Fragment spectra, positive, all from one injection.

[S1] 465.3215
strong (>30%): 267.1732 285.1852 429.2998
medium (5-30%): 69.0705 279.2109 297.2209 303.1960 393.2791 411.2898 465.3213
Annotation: C27H45O6+; most likely C27H44O6 as [M+H]+. No structure assigned. Likely class: Steroids and steroid derivatives. Confidence 0.74. Elutes at 5.9 min.
Candidates for C27H44O6 [M+H]+, with the chance of each: CC(C(O)CCC(C)(O)CO)C1CCC2(O)C3=CC(=O)C4CC(O)CCC4(C)C3CCC12C (in silico) 0.05; Alliogenin, CC1CCC2(OC1)OC1CC3C4CC(O)C5(O)CC(O)C(O)CC5(C)C4CCC3(C)C1C2C 0.05; none of these 0.90

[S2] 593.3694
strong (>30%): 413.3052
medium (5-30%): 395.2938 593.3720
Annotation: Ion formula probably C33H53O9+. Confidence 0.68. Elutes at 6.0 min.

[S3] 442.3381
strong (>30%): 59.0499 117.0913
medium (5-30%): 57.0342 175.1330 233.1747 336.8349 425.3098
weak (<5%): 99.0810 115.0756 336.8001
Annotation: Likely PPG (7), CC(O)COC(C)COC(C)COC(C)COC(C)COC(C)COC(C)CO (C21H44O8, [M+NH4]+). Likely class: Organooxygen compounds. Confidence 0.85. Elutes at 6.1 min.
Candidates for C21H44O8 [M+NH4]+, with the chance of each: PPG (7), CC(O)COC(C)COC(C)COC(C)COC(C)COC(C)COC(C)CO 0.85; CC(O)COCC(C)OCC(C)OCC(C)OCC(C)OCC(C)OCC(C)O 0.03; none of these 0.12

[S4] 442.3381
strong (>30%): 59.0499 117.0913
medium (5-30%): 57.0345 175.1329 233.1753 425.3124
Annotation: Fragments: 175.1329 C9H19O3+, 117.0913 C6H13O2+, 59.0499 C3H7O+, 57.0345 C3H5O+. Likely PPG (7), CC(O)COC(C)COC(C)COC(C)COC(C)COC(C)COC(C)CO (C21H44O8, [M+NH4]+). Likely class: Organooxygen compounds. Confidence 0.86. Elutes at 6.1 min.
Candidates for C21H44O8 [M+NH4]+, with the chance of each: PPG (7), CC(O)COC(C)COC(C)COC(C)COC(C)COC(C)COC(C)CO 0.86; CC(O)COCC(C)OCC(C)OCC(C)OCC(C)OCC(C)OCC(C)O 0.03; none of these 0.11

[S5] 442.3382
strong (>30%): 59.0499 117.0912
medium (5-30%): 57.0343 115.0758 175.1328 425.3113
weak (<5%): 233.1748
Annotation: Likely PPG (7), CC(O)COC(C)COC(C)COC(C)COC(C)COC(C)COC(C)CO (C21H44O8, [M+NH4]+). Likely class: Organooxygen compounds. Confidence 0.86. Elutes at 6.1 min.
Candidates for C21H44O8 [M+NH4]+, with the chance of each: PPG (7), CC(O)COC(C)COC(C)COC(C)COC(C)COC(C)COC(C)CO 0.86; CC(O)COCC(C)OCC(C)OCC(C)OCC(C)OCC(C)OCC(C)O 0.03; none of these 0.11

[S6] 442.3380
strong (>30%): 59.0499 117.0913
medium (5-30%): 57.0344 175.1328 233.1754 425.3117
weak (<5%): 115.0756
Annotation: Likely PPG (7), CC(O)COC(C)COC(C)COC(C)COC(C)COC(C)COC(C)CO (C21H44O8, [M+NH4]+). Likely class: Organooxygen compounds. Confidence 0.86. Elutes at 6.2 min.
Candidates for C21H44O8 [M+NH4]+, with the chance of each: PPG (7), CC(O)COC(C)COC(C)COC(C)COC(C)COC(C)COC(C)CO 0.86; CC(O)COCC(C)OCC(C)OCC(C)OCC(C)OCC(C)OCC(C)O 0.03; none of these 0.11

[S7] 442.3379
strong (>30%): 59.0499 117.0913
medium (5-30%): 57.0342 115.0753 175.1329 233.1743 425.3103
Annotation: Fragment formulas: 175.1329 C9H19O3+, 117.0913 C6H13O2+, 59.0499 C3H7O+, 57.0342 C3H5O+. Likely PPG (7), CC(O)COC(C)COC(C)COC(C)COC(C)COC(C)COC(C)CO (C21H44O8, [M+NH4]+). Likely class: Organooxygen compounds. Confidence 0.86. Elutes at 6.2 min.
Candidates for C21H44O8 [M+NH4]+, with the chance of each: PPG (7), CC(O)COC(C)COC(C)COC(C)COC(C)COC(C)COC(C)CO 0.86; CC(O)COCC(C)OCC(C)OCC(C)OCC(C)OCC(C)OCC(C)O 0.03; none of these 0.11

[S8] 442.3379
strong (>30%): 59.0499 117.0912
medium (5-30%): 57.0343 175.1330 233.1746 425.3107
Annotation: Main product ions: 175.1330 C9H19O3+, 117.0912 C6H13O2+, 59.0499 C3H7O+. Likely PPG (7), CC(O)COC(C)COC(C)COC(C)COC(C)COC(C)COC(C)CO (C21H44O8, [M+NH4]+). Likely class: Organooxygen compounds. Confidence 0.86. Elutes at 6.2 min.
Candidates for C21H44O8 [M+NH4]+, with the chance of each: PPG (7), CC(O)COC(C)COC(C)COC(C)COC(C)COC(C)COC(C)CO 0.86; CC(O)COCC(C)OCC(C)OCC(C)OCC(C)OCC(C)OCC(C)O 0.03; none of these 0.11

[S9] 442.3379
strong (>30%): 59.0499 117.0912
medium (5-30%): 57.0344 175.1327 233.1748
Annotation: Likely PPG (7), CC(O)COC(C)COC(C)COC(C)COC(C)COC(C)COC(C)CO (C21H44O8, [M+NH4]+). Likely class: Organooxygen compounds. Confidence 0.86. Elutes at 6.2 min.
Candidates for C21H44O8 [M+NH4]+, with the chance of each: PPG (7), CC(O)COC(C)COC(C)COC(C)COC(C)COC(C)COC(C)CO 0.86; CC(O)COCC(C)OCC(C)OCC(C)OCC(C)OCC(C)OCC(C)O 0.03; none of these 0.11

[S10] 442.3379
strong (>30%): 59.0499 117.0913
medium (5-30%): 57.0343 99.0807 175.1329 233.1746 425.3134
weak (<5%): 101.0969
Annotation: Main product ions: 175.1329 C9H19O3+, 117.0913 C6H13O2+, 59.0499 C3H7O+, 57.0343 C3H5O+. Likely PPG (7), CC(O)COC(C)COC(C)COC(C)COC(C)COC(C)COC(C)CO (C21H44O8, [M+NH4]+). Likely class: Organooxygen compounds. Confidence 0.86. Elutes at 6.2 min.
Candidates for C21H44O8 [M+NH4]+, with the chance of each: PPG (7), CC(O)COC(C)COC(C)COC(C)COC(C)COC(C)COC(C)CO 0.86; CC(O)COCC(C)OCC(C)OCC(C)OCC(C)OCC(C)OCC(C)O 0.03; none of these 0.11

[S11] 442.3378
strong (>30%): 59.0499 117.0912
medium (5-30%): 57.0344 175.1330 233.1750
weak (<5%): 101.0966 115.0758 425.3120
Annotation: Fragments: 175.1330 C9H19O3+, 117.0912 C6H13O2+, 59.0499 C3H7O+. Likely PPG (7), CC(O)COC(C)COC(C)COC(C)COC(C)COC(C)COC(C)CO (C21H44O8, [M+NH4]+). Likely class: Organooxygen compounds. Confidence 0.86. Elutes at 6.2 min.
Candidates for C21H44O8 [M+NH4]+, with the chance of each: PPG (7), CC(O)COC(C)COC(C)COC(C)COC(C)COC(C)COC(C)CO 0.86; CC(O)COCC(C)OCC(C)OCC(C)OCC(C)OCC(C)OCC(C)O 0.03; none of these 0.11

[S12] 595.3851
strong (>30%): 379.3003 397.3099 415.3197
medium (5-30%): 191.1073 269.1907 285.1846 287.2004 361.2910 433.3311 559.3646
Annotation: Main product ions: 433.3311 C27H45O4+, 415.3197 C27H43O3+, 397.3099 C27H41O2+, 287.2004 C19H27O2+, 269.1907 C19H25O+, 191.1073 C12H15O2+. C33H55O9+; most likely C33H54O9 as [M+H]+. No structure assigned. Confidence 0.77. Elutes at 6.2 min.
Candidates, with the chance of each: Tenuifolioside B, CC(C)CCC(O)C(C)(O)C1CCC2(O)C3CC(=O)C4CC(OC5OC(CO)C(O)C(O)C5O)CCC4(C)C3CCC12C as [M+H-H2O]+ 0.16; CC(CCCC(C)(C)OC1OC(CO)C(O)C(O)C1O)C1CCC2(O)C3=CC(=O)C4CC(O)CCC4(C)C3CCC12C as [M+H]+ 0.09; none of these 0.75

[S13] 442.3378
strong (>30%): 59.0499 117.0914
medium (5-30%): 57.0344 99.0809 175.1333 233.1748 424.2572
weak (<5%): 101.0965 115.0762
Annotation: Assigned ions: 233.1748 C12H25O4+, 175.1333 C9H19O3+, 117.0914 C6H13O2+, 59.0499 C3H7O+. Likely PPG (7), CC(O)COC(C)COC(C)COC(C)COC(C)COC(C)COC(C)CO (C21H44O8, [M+NH4]+). Confidence 0.85. Elutes at 6.2 min.
Candidates for C21H44O8 [M+NH4]+, with the chance of each: PPG (7), CC(O)COC(C)COC(C)COC(C)COC(C)COC(C)COC(C)CO 0.85; CC(O)COCC(C)OCC(C)OCC(C)OCC(C)OCC(C)OCC(C)O 0.03; none of these 0.12

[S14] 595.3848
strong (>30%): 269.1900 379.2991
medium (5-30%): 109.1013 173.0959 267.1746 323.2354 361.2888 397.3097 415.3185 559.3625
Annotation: C33H55O9+; most likely C33H54O9 as [M+H]+. No structure assigned. Much of the strong signal is not assigned to this ion. Elutes at 6.3 min.

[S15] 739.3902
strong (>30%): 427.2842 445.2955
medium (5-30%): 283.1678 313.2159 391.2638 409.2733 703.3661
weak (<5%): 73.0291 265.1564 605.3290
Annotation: C38H59O14+; most likely C38H58O14 as [M+H]+. No structure assigned. Confidence 0.75. Elutes at 6.3 min.

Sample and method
Organism: Beaucarnea recurvata
MS platform: Orbitrap Fusion
Run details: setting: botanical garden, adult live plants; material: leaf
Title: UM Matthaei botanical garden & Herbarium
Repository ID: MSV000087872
